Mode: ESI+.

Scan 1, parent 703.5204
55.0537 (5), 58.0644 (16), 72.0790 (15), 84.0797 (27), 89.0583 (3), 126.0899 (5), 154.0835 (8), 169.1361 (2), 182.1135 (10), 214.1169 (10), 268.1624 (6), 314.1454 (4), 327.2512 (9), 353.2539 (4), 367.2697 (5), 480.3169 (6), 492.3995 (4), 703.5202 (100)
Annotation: Small ions: 84.0797 C5H10N+, 58.0644 C3H8N+, 55.0537 C4H7+. Retention 8.2 min.

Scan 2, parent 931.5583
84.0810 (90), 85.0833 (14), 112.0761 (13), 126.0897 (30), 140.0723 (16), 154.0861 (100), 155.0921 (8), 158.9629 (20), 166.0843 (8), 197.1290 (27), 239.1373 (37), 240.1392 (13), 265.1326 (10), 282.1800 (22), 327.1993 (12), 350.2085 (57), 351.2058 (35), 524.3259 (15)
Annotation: Small ions: 112.0761 C6H10NO+, 84.0810 C5H10N+. Retention 8.3 min.

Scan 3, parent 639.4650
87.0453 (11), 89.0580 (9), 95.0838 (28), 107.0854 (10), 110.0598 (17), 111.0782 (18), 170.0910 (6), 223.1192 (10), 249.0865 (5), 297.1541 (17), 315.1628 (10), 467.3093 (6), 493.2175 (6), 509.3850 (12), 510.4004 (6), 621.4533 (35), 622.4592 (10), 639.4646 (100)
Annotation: Mass differences fit H2O to 621.4533. Small ions: 107.0854 C8H11+. Retention 8.3 min.

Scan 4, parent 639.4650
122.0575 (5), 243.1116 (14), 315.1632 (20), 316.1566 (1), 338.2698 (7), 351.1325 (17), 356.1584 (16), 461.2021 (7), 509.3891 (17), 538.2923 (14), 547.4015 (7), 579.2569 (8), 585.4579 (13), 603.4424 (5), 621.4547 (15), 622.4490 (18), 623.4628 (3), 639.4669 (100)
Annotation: Mass differences fit H2O to 621.4547, 2 H2O to 603.4424. Retention 8.3 min.

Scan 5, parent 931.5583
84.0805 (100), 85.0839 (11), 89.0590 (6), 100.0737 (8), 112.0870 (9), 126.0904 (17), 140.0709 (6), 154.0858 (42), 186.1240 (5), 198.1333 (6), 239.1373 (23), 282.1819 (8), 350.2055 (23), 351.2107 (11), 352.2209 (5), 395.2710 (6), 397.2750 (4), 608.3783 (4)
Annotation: Small ions: 140.0709 C7H10NO2+, 89.0590 C4H9O2+, 84.0805 C5H10N+. Retention 8.3 min.

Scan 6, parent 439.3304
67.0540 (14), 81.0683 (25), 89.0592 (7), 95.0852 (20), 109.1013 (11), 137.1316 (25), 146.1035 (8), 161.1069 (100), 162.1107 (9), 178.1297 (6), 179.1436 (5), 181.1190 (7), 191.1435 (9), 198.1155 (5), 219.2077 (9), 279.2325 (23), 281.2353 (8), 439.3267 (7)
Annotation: Ion formula probably C28H43N2O2+. Retention 8.4 min.
Peak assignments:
- 439.3267 C28H43N2O2+ precursor
- 279.2325 C18H31O2+
- 219.2077 C11H27N2O2+
- 191.1435 C13H19O+
- 179.1436 C12H19O+
- 161.1069 C10H13N2+
- 137.1316 C10H17+
- 109.1013 C8H13+
- 95.0852 C7H11+
- 67.0540 C5H7+

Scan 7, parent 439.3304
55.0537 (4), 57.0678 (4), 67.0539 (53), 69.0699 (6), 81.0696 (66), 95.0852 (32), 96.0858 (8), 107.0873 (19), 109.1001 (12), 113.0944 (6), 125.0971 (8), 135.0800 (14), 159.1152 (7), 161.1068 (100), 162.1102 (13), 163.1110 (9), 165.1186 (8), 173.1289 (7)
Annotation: Ion formula probably C28H43N2O2+. Retention 8.4 min.
Peak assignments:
- 173.1289 C8H17N2O2+
- 161.1068 C10H13N2+
- 135.0800 C9H11O+
- 109.1001 C8H13+
- 95.0852 C7H11+
- 81.0696 C6H9+
- 69.0699 C5H9+
- 67.0539 C5H7+

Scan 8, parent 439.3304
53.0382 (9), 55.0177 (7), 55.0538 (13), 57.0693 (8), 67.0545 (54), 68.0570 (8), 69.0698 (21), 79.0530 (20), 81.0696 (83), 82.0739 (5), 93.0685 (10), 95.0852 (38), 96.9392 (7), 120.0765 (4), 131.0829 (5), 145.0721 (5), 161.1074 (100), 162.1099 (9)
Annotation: Ion formula probably C28H43N2O2+. Retention 8.4 min.
Peak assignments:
- 161.1074 C10H13N2+
- 95.0852 C7H11+
- 81.0696 C6H9+
- 69.0698 C5H9+
- 67.0545 C5H7+
- 57.0693 C4H9+
- 55.0538 C4H7+
- 55.0177 C3H3O+
- 53.0382 C4H5+

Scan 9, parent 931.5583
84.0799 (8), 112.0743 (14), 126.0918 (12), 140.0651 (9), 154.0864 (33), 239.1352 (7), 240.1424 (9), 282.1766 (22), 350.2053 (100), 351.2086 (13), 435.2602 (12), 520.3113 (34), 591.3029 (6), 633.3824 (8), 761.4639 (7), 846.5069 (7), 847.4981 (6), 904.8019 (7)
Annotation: Small ions: 154.0864 C8H12NO2+, 126.0918 C7H12NO+, 84.0799 C5H10N+. Retention 8.4 min.

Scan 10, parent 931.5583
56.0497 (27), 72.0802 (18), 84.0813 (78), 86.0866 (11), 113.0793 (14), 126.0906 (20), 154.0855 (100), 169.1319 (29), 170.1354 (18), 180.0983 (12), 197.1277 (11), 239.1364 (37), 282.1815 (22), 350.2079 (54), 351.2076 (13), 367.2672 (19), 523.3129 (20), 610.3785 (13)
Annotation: Small ions: 84.0813 C5H10N+, 72.0802 C4H10N+, 56.0497 C3H6N+. Retention 8.4 min.

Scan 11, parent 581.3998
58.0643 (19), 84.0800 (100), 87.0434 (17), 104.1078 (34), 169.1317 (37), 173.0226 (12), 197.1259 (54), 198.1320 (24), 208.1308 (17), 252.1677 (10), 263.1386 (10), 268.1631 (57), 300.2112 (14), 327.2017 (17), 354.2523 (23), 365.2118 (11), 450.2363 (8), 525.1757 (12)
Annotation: Small ions: 104.1078 C5H14NO+, 87.0434 C4H7O2+, 84.0800 C5H10N+, 58.0643 C3H8N+. Retention 8.4 min.

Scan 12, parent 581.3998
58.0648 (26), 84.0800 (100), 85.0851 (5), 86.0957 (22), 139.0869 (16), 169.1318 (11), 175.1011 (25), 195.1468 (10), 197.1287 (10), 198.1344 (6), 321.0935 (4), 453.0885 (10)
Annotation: Small ions: 139.0869 C7H11N2O+, 86.0957 C5H12N+, 84.0800 C5H10N+, 58.0648 C3H8N+. Retention 8.4 min.

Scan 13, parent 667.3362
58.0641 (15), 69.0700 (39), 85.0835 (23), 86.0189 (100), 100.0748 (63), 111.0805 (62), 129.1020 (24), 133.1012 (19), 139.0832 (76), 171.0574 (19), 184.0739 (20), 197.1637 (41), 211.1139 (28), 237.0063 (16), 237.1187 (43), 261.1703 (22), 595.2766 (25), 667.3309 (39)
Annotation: Small ions: 133.1012 C10H13+, 111.0805 C7H11O+, 69.0700 C5H9+, 58.0641 C3H8N+. Retention 8.4 min.

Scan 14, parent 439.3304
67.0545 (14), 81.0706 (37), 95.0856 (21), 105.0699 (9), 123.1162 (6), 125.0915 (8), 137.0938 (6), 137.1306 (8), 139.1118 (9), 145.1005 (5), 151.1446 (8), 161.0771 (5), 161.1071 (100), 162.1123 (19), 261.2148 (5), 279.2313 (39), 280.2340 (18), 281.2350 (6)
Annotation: Ion formula probably C28H43N2O2+. Retention 8.4 min.
Peak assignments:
- 279.2313 C18H31O2+
- 161.1071 C10H13N2+
- 145.1005 C11H13+
- 139.1118 C9H15O+
- 123.1162 C9H15+
- 105.0699 C8H9+
- 95.0856 C7H11+
- 81.0706 C6H9+
- 67.0545 C5H7+

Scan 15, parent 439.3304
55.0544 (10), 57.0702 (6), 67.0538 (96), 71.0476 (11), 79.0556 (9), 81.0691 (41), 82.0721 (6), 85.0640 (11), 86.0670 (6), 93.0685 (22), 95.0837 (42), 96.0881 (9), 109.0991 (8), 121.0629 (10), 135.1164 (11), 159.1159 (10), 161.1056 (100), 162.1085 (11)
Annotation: Small ions: 159.1159 C12H15+, 135.1164 C10H15+, 81.0691 C6H9+, 67.0538 C5H7+, 57.0702 C4H9+, 55.0544 C4H7+. Retention 8.4 min.

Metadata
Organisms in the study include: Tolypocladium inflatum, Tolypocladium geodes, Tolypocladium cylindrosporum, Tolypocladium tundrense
Instrument: 6545 Q-TOF LC/MS
Preparation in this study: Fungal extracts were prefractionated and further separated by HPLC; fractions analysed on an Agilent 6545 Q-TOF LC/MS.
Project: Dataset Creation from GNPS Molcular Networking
